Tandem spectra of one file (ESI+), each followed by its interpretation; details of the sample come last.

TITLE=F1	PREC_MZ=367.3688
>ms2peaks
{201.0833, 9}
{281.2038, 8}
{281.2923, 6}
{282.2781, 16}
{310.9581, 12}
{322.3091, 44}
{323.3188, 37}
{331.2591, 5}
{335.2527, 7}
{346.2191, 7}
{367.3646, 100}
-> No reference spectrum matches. Ranked ion formulas (unconfirmed): C23H47N2O+ (score 0.49, explains 46%). Losses from the precursor: C2H7N to 322.3091. Retention 359 s.

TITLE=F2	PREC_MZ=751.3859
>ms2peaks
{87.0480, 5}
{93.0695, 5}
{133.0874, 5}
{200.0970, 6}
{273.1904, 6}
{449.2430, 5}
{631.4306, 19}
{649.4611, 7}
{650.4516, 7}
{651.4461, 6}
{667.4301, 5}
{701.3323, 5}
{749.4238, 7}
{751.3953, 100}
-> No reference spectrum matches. No formula scored well. Low-mass fragments fit 93.0695 C7H9+. Retention 375 s.

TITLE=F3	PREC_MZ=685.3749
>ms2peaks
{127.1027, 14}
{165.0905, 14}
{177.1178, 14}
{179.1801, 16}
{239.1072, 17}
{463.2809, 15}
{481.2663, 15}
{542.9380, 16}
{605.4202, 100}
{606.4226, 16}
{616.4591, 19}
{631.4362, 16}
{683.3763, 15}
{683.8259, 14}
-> Tentative composition C30H62NaO13S+. A better scan would help confirm this. Retention 375 s.

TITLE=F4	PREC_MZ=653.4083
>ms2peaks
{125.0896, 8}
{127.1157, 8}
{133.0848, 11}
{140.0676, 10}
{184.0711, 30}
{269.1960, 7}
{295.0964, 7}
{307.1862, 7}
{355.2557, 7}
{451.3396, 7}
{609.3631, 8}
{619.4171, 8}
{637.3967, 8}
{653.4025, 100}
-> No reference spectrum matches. No formula scored well. Losses from the precursor: H2S to 619.4171. Retention 380 s.

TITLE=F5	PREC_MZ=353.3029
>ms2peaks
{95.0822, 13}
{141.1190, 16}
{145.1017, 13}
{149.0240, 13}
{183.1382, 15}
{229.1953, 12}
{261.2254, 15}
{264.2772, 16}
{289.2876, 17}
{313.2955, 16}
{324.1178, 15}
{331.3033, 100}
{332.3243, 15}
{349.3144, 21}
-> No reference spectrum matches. No formula scored well. Losses from the precursor: CH2O2 + H2O to 289.2876. Low-mass fragments fit 145.1017 C11H13+. Retention 386 s.

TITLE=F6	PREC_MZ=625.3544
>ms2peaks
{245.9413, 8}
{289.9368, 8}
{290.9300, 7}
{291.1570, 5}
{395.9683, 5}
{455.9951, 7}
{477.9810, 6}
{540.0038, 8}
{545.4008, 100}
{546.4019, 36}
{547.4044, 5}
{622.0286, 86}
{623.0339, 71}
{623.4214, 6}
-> Tentative composition C40H49O6+. This spectrum alone may not be enough to confirm it. Some main peaks are unassigned, so the spectrum may be mixed. Retention 415 s.

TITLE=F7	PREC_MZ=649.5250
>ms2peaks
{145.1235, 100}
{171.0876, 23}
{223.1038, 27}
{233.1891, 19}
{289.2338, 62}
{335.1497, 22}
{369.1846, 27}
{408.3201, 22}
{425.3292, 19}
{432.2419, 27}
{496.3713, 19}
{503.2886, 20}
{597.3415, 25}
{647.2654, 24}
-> Tentative composition C36H73O9+. Another ion of the same compound would help confirm this. Some main peaks are unassigned, so the spectrum may be mixed. Retention 461 s.

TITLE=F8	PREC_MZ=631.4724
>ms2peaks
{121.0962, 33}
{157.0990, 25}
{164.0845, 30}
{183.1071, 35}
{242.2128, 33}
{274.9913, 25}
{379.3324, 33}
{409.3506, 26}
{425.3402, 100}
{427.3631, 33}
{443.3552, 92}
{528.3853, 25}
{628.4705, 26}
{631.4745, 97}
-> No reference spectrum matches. No formula scored well. Low-mass fragments fit 121.0962 C4H13N2O2+. Retention 467 s.

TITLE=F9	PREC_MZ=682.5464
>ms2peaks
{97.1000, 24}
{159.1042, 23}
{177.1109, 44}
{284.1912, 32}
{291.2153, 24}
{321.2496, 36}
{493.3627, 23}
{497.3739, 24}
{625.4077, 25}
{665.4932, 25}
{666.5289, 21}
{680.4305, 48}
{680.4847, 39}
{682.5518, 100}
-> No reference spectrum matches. No formula scored well. Low-mass fragments fit 97.1000 C7H13+. Retention 471 s.

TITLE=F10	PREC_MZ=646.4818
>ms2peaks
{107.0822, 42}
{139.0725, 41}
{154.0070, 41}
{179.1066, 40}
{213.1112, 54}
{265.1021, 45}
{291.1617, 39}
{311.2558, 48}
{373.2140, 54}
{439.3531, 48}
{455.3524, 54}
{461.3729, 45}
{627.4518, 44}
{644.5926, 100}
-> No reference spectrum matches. No formula scored well. Retention 482 s.

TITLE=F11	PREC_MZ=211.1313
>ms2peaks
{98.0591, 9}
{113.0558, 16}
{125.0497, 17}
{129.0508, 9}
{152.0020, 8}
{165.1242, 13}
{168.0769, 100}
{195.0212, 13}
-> C12H19O3+; most likely C12H18O3 as [M+H]+. No structure assigned. A better scan would help confirm this. (p = 0.71). Retention 492 s.
Fragment ions: 168.0769: C9H12O3+•
Possible structures for C12H18O3 [M+H]+ (probability): 4,7-dioxadispiro[4.0.56.35]tetradecan-14-one, O=C1CCC2(CCCCO2)C12CCCO2 0.10; Jasmonic acid, CCC=CCC1C(=O)CCC1CC(=O)O 0.06; 4,7-dioxadispiro[4.0.56.35]tetradecan-12-one, O=C1CCC2(CCCO2)C12CCCCO2 0.04; not listed 0.80

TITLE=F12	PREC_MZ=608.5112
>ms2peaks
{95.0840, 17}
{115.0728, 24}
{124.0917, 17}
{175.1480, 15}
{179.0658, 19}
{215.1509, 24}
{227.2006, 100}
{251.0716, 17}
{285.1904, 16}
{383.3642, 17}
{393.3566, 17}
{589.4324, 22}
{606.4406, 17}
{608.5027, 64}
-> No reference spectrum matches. No formula scored well. Retention 517 s.

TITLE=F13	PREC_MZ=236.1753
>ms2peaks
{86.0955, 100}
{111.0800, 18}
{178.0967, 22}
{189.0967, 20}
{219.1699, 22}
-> Tentative composition C13H22N3O+. (p = 0.58). Retention 527 s.
Fragment ions: 86.0955: C5H12N+; 111.0800: C7H11O+; 178.0967: C9H12N3O+

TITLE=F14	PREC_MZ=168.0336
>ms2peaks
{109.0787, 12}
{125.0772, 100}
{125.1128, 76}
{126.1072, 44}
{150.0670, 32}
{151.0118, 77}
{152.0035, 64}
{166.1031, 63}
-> Tentative composition C5H6N5S+. Retention 537 s.

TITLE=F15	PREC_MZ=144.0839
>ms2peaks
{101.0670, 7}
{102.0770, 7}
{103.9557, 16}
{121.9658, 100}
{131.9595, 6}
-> Tentative composition C7H14NS+. Some main peaks are unassigned, so the spectrum may be mixed. Retention 540 s.

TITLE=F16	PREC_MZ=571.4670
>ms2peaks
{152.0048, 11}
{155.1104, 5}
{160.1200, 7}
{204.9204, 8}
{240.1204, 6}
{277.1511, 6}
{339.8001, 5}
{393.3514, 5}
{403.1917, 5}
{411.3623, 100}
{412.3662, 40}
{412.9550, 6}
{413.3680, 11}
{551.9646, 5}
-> Tentative composition C37H63O4+. A better scan would help confirm this. (p = 0.64). Retention 548 s.
Fragment ions: 393.3514: C29H45+; 411.3623: C29H47O+

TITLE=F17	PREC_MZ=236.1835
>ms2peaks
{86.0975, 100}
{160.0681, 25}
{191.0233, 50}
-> C14H23N2O+; most likely C14H22N2O as [M+H]+. No structure assigned. What was isolated is the M+1 isotope of that ion. (p = 0.87). Retention 578 s.

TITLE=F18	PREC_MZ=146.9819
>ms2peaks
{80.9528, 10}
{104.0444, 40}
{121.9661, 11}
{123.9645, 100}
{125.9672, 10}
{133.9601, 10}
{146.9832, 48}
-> Likely inorganic or metal-containing ion. (p = 0.80). Retention 595 s.

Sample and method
Organism: Homo sapiens
Mass spectrometer: maXis
Preparation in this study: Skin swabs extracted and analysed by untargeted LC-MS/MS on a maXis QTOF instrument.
Material: skin swab
Clinical group: psoriasis
Project: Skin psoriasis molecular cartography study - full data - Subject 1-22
Keywords: Skin, Psoriasis
